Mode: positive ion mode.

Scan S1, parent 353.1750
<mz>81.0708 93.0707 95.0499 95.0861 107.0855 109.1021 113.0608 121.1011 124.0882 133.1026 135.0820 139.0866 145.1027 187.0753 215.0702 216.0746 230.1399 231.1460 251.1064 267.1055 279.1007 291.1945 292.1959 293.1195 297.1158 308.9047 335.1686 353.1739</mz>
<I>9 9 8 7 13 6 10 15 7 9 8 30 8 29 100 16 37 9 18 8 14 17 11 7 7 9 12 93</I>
<assignment>"C6H9+" "C7H9+" "C6H7O+" "C7H11+" "C8H11+" "C8H13+" "" "C9H13+" "" "" "" "" "" "C12H11O2+" "C13H11O3+" "" "" "" "C17H15O2+" "" "C18H15O3+" "" "" "" "" "" "" "C22H25O4+ precursor"</assignment>
Assignment: Best ion formula, uncertain: C22H25O4+. Estimated probability 0.63. Observed at 4.5 min.

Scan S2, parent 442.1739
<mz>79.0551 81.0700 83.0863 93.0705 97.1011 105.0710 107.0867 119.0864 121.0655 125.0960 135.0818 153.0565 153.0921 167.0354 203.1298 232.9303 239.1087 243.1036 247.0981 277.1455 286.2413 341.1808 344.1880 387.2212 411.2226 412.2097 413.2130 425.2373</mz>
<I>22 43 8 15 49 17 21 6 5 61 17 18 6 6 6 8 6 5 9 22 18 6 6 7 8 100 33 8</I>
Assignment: Low-mass fragments fit 121.0655 C8H9O+, 119.0864 C9H11+, 97.1011 C7H13+, 93.0705 C7H9+, 83.0863 C6H11+, 81.0700 C6H9+, 79.0551 C6H7+. Observed at 4.5 min.

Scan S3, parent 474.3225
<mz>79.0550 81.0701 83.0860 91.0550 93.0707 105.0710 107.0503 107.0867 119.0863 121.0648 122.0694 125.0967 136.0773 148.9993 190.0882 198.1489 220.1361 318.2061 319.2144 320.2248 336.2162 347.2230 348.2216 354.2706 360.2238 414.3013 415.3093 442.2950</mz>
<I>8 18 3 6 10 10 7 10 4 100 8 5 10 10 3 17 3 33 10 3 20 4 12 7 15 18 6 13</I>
<assignment>"C6H7+" "C6H9+" "" "C7H7+" "C7H9+" "" "" "" "" "C8H9O+" "" "C8H13O+" "" "" "" "C11H20NO2+" "" "C19H28NO3+" "" "" "C19H30NO4+" "" "" "" "" "C26H40NO3+" "" "C27H40NO4+"</assignment>
Assignment: Best ion formula, uncertain: C28H44NO5+. Estimated probability 0.81. Observed at 4.5 min.

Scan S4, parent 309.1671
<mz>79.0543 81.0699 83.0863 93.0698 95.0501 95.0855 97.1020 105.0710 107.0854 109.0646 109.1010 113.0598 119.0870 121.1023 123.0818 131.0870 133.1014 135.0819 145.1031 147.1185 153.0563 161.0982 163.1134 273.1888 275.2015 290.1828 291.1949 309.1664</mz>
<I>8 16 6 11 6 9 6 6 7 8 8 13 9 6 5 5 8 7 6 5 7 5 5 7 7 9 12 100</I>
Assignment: Likely formula C15H26O5 ([M+Na]+, ion C15H26NaO5+). Observed at 4.5 min.

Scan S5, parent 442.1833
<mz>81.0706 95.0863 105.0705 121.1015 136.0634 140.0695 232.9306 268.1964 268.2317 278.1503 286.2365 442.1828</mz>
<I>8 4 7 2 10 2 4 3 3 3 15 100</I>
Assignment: Low-mass fragments fit 121.1015 C9H13+, 105.0705 C8H9+, 95.0863 C7H11+, 81.0706 C6H9+. Observed at 4.6 min.

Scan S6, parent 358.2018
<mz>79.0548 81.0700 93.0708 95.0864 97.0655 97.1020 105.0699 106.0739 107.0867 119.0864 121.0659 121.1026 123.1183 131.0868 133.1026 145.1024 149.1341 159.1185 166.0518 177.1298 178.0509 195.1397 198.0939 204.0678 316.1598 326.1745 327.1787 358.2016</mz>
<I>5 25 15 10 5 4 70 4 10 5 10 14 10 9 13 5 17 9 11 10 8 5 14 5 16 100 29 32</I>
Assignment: Losses from the precursor: CH4O to 326.1745. Low-mass fragments fit 105.0699 C8H9+, 97.0655 C6H9O+, 95.0864 C7H11+, 93.0708 C7H9+, 81.0700 C6H9+. Observed at 4.6 min.

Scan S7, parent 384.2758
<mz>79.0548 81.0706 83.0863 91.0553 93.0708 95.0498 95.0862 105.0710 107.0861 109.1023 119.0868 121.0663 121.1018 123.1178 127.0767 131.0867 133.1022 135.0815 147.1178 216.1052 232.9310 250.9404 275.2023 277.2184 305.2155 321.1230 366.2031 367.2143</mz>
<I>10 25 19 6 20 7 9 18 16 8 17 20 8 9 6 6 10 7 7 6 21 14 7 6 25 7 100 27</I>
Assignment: Low-mass fragments fit 147.1178 C11H15+, 133.1022 C10H13+, 123.1178 C9H15+, 121.1018 C9H13+, 107.0861 C8H11+, 95.0862 C7H11+, 95.0498 C6H7O+, 93.0708 C7H9+, 83.0863 C6H11+, 81.0706 C6H9+, 79.0548 C6H7+. Observed at 4.6 min.

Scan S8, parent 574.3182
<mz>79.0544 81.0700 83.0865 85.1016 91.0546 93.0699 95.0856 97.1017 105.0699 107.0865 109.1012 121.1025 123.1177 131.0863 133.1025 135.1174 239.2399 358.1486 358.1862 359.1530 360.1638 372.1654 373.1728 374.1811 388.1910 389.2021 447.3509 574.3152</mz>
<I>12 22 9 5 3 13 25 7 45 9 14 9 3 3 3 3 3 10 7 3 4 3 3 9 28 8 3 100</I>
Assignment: Low-mass fragments fit 135.1174 C10H15+, 131.0863 C10H11+, 123.1177 C9H15+, 109.1012 C8H13+, 107.0865 C8H11+, 105.0699 C8H9+, 97.1017 C7H13+, 95.0856 C7H11+, 93.0699 C7H9+, 91.0546 C7H7+, 85.1016 C6H13+, 83.0865 C6H11+, 81.0700 C6H9+, 79.0544 C6H7+. Observed at 4.6 min.

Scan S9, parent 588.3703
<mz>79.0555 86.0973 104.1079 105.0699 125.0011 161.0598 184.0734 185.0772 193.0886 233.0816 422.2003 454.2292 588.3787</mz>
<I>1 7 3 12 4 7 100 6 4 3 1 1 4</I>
<assignment>"" "C5H12N+" "" "C8H9+" "" "C10H9O2+" "C5H15NO4P+" "" "" "" "" "" ""</assignment>
Assignment: Likely the lipid PC 22:3 (C30H54NO8P, [M+H]+). Estimated probability 0.90. Observed at 4.7 min.

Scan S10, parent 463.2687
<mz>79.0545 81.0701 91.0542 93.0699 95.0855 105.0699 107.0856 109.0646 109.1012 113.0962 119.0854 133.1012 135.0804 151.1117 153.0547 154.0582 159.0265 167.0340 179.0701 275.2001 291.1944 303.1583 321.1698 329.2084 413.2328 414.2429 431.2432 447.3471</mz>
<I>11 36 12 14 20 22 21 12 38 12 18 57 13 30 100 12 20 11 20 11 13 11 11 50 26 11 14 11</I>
<assignment>"C6H7+" "C6H9+" "C7H7+" "C7H9+" "C7H11+" "C8H9+" "C8H11+" "C7H9O+" "C8H13+" "C7H13O+" "C9H11+" "C10H13+" "C9H11O+" "C10H15O+" "C8H9O3+" "" "" "C8H7O4+" "C10H11O3+" "C18H27O2+" "C18H27O3+" "C18H23O4+" "C18H25O5+" "" "C25H33O5+" "" "C25H35O6+" ""</assignment>
Assignment: Best ion formula, uncertain: C26H39O7+. Estimated probability 0.61. Observed at 4.9 min.

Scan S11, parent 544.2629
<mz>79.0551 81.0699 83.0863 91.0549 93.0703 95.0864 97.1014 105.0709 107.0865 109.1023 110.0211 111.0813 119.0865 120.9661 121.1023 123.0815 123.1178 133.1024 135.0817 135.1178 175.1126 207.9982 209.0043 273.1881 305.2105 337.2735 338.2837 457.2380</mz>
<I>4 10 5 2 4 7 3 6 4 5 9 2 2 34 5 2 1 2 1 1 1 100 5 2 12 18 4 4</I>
<assignment>"" "C6H9+" "C6H11+" "" "C7H9+" "C7H11+" "" "" "" "" "C3H5NNaO2+" "" "" "" "" "" "" "" "" "" "" "C3H8NNaO6P+" "" "" "" "C21H37O3+" "" ""</assignment>
Assignment: Likely the lipid LPS 18:2 (C24H44NO9P, [M+Na]+). Estimated probability 0.75. Observed at 4.9 min.

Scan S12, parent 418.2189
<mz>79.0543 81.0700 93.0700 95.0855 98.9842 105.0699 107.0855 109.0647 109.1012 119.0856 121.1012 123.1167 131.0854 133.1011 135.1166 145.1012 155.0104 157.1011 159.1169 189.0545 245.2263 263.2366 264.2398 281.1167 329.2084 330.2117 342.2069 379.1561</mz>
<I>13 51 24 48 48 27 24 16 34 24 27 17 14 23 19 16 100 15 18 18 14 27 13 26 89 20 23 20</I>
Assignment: Low-mass fragments fit 159.1169 C12H15+, 157.1011 C12H13+, 145.1012 C11H13+, 135.1166 C10H15+, 133.1011 C10H13+, 131.0854 C10H11+, 123.1167 C9H15+, 121.1012 C9H13+, 119.0856 C9H11+, 109.1012 C8H13+, 107.0855 C8H11+, 105.0699 C8H9+, 95.0855 C7H11+, 93.0700 C7H9+, 81.0700 C6H9+, 79.0543 C6H7+. Observed at 5.2 min.

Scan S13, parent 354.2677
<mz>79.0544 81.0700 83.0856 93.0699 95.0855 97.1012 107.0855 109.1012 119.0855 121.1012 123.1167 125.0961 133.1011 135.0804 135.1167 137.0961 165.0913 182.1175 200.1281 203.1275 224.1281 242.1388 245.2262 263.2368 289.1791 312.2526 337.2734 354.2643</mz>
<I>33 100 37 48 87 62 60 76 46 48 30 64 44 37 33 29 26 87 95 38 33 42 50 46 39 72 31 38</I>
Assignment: Low-mass fragments fit 135.1167 C10H15+, 133.1011 C10H13+, 123.1167 C9H15+, 121.1012 C9H13+, 119.0855 C9H11+, 109.1012 C8H13+, 107.0855 C8H11+, 97.1012 C7H13+, 95.0855 C7H11+, 93.0699 C7H9+, 83.0856 C6H11+, 81.0700 C6H9+, 79.0544 C6H7+. Observed at 5.2 min.

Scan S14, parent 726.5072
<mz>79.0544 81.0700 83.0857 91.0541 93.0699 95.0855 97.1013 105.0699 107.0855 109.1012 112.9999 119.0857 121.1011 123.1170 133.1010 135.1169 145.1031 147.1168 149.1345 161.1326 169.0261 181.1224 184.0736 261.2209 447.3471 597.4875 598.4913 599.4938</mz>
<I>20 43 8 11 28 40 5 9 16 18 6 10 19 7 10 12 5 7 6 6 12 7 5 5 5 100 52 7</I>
<assignment>"C6H7+" "C6H9+" "C6H11+" "C7H7+" "C7H9+" "C7H11+" "C7H13+" "C8H9+" "C8H11+" "C8H13+" "CH6O4P+" "C9H11+" "C9H13+" "C9H15+" "C10H13+" "C10H15+" "" "C11H15+" "" "C12H17+" "C4H10O5P+" "C11H17O2+" "C5H15NO4P+" "C18H29O+" "C28H47O4+" "" "" ""</assignment>
Assignment: [M+NH4]+ of C40H69O8P; a weak lead is CCC=CCC=CCC=CCCCCCCCC(=O)OC(COC(=O)CCCCCCCC=CCC=CCCCCC)COP(=O)(O)OC or something close to it. Class: Glycerophospholipids. Estimated probability 0.65. Observed at 5.2 min.
Candidates for C40H69O8P [M+NH4]+, with the chance of each: CCC=CCC=CCC=CCCCCCCCC(=O)OC(COC(=O)CCCCCCCC=CCC=CCCCCC)COP(=O)(O)OC: 0.65; CCC=CCC=CCC=CCCCCCCCCCC(=O)OC(COC(=O)CCCCCCCC=CCC=CCCC)COP(=O)(O)OC: 0.04; none of these: 0.31

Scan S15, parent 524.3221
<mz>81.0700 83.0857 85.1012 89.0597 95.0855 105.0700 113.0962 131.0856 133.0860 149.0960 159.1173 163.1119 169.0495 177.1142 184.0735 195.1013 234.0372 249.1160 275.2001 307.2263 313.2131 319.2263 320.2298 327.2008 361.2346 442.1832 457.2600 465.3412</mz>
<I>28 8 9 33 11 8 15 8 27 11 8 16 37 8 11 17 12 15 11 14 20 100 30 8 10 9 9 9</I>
<assignment>"C6H9+" "C6H11+" "C6H13+" "" "C7H11+" "C8H9+" "C7H13O+" "C10H11+" "" "C10H13O+" "C12H15+" "C11H15O+" "C8H9O4+" "" "C9H12O4+•" "C11H15O3+" "C8H10O8+•" "C17H15NO+•" "C18H27O2+" "C19H31O3+" "" "C20H31O3+" "" "C14H31O8+" "" "" "C27H37O6+" ""</assignment>
Assignment: Best ion formula, uncertain: C28H46NO8+. Estimated probability 0.58. Observed at 5.5 min.

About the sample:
Species: Zea mays with Bacillus subtilis
Acquired on: Q-Exactive
Preparation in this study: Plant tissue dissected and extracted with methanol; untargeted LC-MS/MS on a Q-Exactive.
Treatment: Bacillus subtilis inoculation
Material: corn plant tissue
Extract: methanol
Title: Corn-Bacillus Interaction V
Tags: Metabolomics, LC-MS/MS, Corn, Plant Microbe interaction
